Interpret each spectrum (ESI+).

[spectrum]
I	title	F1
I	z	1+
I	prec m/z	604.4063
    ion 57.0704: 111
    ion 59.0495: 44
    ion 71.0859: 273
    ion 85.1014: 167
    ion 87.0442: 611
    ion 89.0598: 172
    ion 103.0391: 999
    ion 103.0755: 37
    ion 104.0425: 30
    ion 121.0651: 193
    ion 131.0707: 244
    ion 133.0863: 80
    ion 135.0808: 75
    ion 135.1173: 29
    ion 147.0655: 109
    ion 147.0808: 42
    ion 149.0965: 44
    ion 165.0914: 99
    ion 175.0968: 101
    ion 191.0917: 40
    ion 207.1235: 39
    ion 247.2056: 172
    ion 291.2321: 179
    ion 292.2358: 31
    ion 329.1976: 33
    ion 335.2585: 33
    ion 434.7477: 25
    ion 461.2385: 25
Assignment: [M+NH4]+ of C31H54O10; a weak lead is CCCCCCCCCc1ccc(OCCOCCOCCOCCOCCOCCOCCOCC(=O)O)cc1 or something close to it. tR 5.8 min.
Ranked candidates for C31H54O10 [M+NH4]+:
  0.39 CCCCCCCCCc1ccc(OCCOCCOCCOCCOCCOCCOCCOCC(=O)O)cc1
  0.05 CCC(C)CCC(CC)c1ccc(OCCOCCOCCOCCOCCOCCOCCOCC(=O)O)cc1
  0.03 CCCCCCC(C)(C)c1ccc(OCCOCCOCCOCCOCCOCCOCCOCC(=O)O)cc1 (in silico)
  0.53 other
Annotated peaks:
  291.2321 = C19H31O2+
  247.2056 = C17H27O+
  191.0917 = C8H15O5+
  175.0968 = C8H15O4+
  165.0914 = C10H13O2+
  149.0965 = C10H13O+
  147.0808 = C10H11O+
  147.0655 = C6H11O4+
  135.0808 = C9H11O+
  133.0863 = C6H13O3+
  131.0707 = C6H11O3+
  121.0651 = C8H9O+
  103.0391 = C4H7O3+
  89.0598 = C4H9O2+
  87.0442 = C4H7O2+
  85.1014 = C6H13+
  71.0859 = C5H11+
  59.0495 = C3H7O+
  57.0704 = C4H9+

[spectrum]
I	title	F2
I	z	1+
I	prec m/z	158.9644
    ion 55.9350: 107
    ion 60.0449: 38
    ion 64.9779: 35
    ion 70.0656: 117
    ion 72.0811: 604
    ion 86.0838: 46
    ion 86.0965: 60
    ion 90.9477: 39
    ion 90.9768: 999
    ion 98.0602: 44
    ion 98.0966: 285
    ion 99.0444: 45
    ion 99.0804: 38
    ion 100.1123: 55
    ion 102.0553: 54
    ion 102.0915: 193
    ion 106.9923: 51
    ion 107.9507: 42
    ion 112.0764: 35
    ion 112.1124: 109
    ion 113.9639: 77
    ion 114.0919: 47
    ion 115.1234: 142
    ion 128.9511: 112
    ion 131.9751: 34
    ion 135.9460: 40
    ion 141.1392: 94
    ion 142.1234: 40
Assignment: Unassigned. tR 5.8 min.

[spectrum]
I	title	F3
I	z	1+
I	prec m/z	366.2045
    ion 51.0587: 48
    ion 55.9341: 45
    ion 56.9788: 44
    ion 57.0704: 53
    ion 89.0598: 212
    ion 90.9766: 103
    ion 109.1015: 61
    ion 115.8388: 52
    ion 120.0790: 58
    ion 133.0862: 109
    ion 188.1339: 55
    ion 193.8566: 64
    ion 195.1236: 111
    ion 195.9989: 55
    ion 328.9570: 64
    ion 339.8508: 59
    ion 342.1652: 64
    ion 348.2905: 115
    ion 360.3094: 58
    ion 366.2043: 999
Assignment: Composition C21H29NNaO3+; not identified further. This ion alone may not settle the call. tR 5.7 min.

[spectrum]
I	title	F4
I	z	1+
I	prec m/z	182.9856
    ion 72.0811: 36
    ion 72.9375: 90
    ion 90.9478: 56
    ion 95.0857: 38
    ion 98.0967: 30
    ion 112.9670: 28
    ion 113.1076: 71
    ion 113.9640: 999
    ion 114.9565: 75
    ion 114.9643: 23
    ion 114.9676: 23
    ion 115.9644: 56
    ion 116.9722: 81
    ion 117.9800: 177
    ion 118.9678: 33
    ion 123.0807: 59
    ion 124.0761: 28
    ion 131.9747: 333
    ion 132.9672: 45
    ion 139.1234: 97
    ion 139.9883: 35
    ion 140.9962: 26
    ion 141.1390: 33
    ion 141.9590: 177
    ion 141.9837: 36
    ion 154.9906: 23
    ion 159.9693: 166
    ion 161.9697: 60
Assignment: Likely inorganic or metal-containing ion. tR 5.7 min.

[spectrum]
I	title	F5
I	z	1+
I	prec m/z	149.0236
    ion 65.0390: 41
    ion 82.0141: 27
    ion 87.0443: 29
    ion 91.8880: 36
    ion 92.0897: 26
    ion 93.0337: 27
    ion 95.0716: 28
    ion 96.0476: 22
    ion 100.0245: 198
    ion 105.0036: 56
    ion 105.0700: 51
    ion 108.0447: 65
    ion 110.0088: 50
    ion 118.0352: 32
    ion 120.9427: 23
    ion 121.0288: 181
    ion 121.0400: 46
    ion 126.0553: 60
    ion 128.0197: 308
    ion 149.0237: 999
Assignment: Composition C8H5O3+; not identified further. A better scan would help confirm this. tR 5.8 min.

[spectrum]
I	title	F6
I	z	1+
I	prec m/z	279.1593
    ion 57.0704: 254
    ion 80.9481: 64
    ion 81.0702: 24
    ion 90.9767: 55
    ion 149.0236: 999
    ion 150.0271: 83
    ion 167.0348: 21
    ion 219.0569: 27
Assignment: Tentative formulas, best first: C16H23O4+ (60% of fragment height). If right, neutral C16H22O4, [M+H]+. If C16H23O4+: fragment formulas: 149.0236 C8H5O3+, 57.0704 C4H9+. tR 5.7 min.

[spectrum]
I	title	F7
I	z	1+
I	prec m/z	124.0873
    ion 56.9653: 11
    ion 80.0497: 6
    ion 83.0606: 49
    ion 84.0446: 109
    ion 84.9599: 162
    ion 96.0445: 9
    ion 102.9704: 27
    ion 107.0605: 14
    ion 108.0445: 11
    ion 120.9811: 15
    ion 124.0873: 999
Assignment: Ion formula probably C6H10N3+. This spectrum alone may not be enough to confirm it. tR 5.8 min.

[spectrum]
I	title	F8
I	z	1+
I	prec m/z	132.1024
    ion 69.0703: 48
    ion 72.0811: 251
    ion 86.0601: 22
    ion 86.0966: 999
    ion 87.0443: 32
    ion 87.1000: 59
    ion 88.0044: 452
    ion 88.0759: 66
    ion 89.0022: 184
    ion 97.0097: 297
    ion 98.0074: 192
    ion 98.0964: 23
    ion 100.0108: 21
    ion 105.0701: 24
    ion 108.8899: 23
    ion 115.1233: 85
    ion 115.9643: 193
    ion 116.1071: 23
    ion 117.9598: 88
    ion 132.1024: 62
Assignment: Ion C6H14NO2+, likely [M+H]+ of C6H13NO2; structure open. Some main peaks are unassigned, so the spectrum may be mixed. tR 5.7 min.

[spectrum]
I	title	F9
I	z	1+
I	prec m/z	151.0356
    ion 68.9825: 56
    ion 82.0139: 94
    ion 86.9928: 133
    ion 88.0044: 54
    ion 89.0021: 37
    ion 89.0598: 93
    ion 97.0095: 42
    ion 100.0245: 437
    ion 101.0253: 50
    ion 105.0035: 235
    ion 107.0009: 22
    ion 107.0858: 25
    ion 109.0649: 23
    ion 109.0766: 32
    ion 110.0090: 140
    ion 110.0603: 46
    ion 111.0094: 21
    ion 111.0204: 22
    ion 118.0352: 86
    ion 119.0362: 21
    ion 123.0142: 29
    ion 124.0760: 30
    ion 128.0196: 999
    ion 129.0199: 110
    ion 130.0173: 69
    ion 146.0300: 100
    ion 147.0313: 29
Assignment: Reads as magnesium adduct ion (MgC5H7N2O2+). tR 5.7 min.

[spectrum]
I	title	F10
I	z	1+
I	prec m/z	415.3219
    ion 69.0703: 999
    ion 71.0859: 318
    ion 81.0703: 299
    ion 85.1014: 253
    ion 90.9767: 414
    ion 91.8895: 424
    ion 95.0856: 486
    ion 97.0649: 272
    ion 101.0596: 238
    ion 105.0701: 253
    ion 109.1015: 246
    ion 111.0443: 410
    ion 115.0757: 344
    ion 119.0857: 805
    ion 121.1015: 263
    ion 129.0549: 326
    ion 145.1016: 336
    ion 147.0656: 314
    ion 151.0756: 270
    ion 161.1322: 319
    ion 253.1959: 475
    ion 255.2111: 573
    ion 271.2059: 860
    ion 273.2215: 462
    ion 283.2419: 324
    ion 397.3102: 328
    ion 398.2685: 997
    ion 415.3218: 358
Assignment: [M+H]+ of C27H42O3; best candidate, uncertain: Smilagenone, CC1CCC2(OC1)OC1CC3C4CCC5CC(=O)CCC5(C)C4CCC3(C)C1C2C. tR 5.8 min.
Ranked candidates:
  0.53 Smilagenone, CC1CCC2(OC1)OC1CC3C4CCC5CC(=O)CCC5(C)C4CCC3(C)C1C2C as [M+H]+
  0.04 Gitogenin, CC1CCC2(OC1)OC1CC3C4CCC5CC(O)C(O)CC5(C)C4CCC3(C)C1C2C as [M+H-H2O]+
  0.43 other
Annotated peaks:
  415.3218 = C27H43O3+ precursor
  397.3102 = C27H41O2+ (loss of H2O)
  283.2419 = C21H31+
  273.2215 = C19H29O+
  271.2059 = C19H27O+
  255.2111 = C19H27+
  253.1959 = C19H25+
  161.1322 = C12H17+
  151.0756 = C9H11O2+
  145.1016 = C11H13+
  129.0549 = C6H9O3+
  121.1015 = C9H13+
  119.0857 = C9H11+
  115.0757 = C6H11O2+
  111.0443 = C6H7O2+
  109.1015 = C8H13+
  105.0701 = C8H9+
  101.0596 = C5H9O2+
  97.0649 = C6H9O+
  95.0856 = C7H11+
  85.1014 = C6H13+
  81.0703 = C6H9+
  71.0859 = C5H11+
  69.0703 = C5H9+

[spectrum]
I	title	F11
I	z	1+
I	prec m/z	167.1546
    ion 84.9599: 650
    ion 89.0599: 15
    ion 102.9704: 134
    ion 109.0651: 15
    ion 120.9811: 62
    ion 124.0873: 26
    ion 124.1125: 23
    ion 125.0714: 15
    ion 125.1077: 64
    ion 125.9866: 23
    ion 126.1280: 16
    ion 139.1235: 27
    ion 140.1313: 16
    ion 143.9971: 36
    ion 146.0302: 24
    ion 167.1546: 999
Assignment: Ion formula probably C10H19N2+. This spectrum alone may not be enough to confirm it. tR 5.7 min.

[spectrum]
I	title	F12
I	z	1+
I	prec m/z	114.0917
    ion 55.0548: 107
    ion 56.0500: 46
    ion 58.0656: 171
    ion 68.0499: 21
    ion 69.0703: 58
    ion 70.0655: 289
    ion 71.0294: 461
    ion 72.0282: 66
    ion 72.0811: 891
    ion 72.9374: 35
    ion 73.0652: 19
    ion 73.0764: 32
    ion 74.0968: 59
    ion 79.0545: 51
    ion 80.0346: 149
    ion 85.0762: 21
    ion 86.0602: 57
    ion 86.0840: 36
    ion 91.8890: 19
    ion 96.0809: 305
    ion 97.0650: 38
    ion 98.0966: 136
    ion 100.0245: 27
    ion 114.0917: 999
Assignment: Ion C6H12NO+, likely [M+H]+ of C6H11NO; structure open. tR 5.7 min.
Ranked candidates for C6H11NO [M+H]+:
  0.08 3-iminohexan-2-one, CCCC(=N)C(C)=O
  0.05 2-Acetylpyrrolidine, CC(=O)C1CCCN1
  0.03 5-iminohexan-2-one, CC(=N)CCC(C)=O
  0.84 other
Annotated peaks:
  114.0917 = C6H12NO+ precursor
  97.0650 = C6H9O+ (loss of NH3)
  96.0809 = C6H10N+ (loss of H2O)
  86.0602 = C4H8NO+ (loss of C2H4)
  79.0545 = C6H7+ (loss of H2O + NH3)
  72.0811 = C4H10N+ (loss of C2H2O)
  70.0655 = C4H8N+ (loss of C2H4O)
  69.0703 = C5H9+ (loss of CH3NO)
  58.0656 = C3H8N+ (loss of C3H4O)
  56.0500 = C3H6N+ (loss of C3H6O)
  55.0548 = C4H7+ (loss of C2H5NO)

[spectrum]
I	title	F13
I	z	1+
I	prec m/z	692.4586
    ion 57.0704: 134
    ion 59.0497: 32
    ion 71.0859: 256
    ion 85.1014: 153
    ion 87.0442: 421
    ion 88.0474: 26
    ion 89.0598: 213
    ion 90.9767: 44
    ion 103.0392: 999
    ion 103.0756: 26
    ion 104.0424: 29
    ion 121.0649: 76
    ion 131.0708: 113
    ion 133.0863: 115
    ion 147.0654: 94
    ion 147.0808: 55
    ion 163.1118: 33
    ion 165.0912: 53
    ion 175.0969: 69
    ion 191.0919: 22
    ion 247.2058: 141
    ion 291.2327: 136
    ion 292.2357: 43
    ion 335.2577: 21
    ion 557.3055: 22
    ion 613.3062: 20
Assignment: [M+NH4]+ of C35H62O12; a weak lead is CCCCCCCCCc1ccc(OCCOCCOCCOCCOCCOCCOCCOCCOCCOCC(=O)O)cc1 or something close to it. tR 5.8 min.
Ranked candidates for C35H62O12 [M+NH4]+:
  0.42 CCCCCCCCCc1ccc(OCCOCCOCCOCCOCCOCCOCCOCCOCCOCC(=O)O)cc1
  0.06 CCC(C)CCC(CC)c1ccc(OCCOCCOCCOCCOCCOCCOCCOCCOCCOCC(=O)O)cc1
  0.52 other
Annotated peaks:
  291.2327 = C19H31O2+
  247.2058 = C17H27O+
  175.0969 = C8H15O4+
  165.0912 = C10H13O2+
  147.0808 = C10H11O+
  147.0654 = C6H11O4+
  133.0863 = C6H13O3+
  131.0708 = C6H11O3+
  121.0649 = C8H9O+
  103.0392 = C4H7O3+
  89.0598 = C4H9O2+
  87.0442 = C4H7O2+
  85.1014 = C6H13+
  71.0859 = C5H11+
  57.0704 = C4H9+

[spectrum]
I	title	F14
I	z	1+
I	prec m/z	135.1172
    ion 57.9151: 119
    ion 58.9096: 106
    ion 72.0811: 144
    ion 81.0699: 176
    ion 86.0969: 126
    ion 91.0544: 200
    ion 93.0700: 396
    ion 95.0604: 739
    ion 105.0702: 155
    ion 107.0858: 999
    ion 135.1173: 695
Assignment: Neutral losses: C2H4 to 107.0858, C3H6 to 93.0700. Fragments with one fitting formula: 107.0858 C8H11+, 105.0702 C8H9+, 93.0700 C7H9+, 91.0544 C7H7+, 81.0699 C6H9+. tR 5.7 min.

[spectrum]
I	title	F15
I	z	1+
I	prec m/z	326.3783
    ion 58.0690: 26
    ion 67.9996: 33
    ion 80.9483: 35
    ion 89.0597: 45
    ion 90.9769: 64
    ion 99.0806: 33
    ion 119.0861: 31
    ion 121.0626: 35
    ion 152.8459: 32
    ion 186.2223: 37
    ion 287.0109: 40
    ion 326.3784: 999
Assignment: Ion formula probably C22H48N+. tR 5.7 min.

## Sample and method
Organism: Homo sapiens
MS platform: Q Exactive
Preparation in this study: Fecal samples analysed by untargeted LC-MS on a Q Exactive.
Material: feces
Clinical group: inflammatory bowel disease
Dataset: IBD Stool Samples Metabolomics
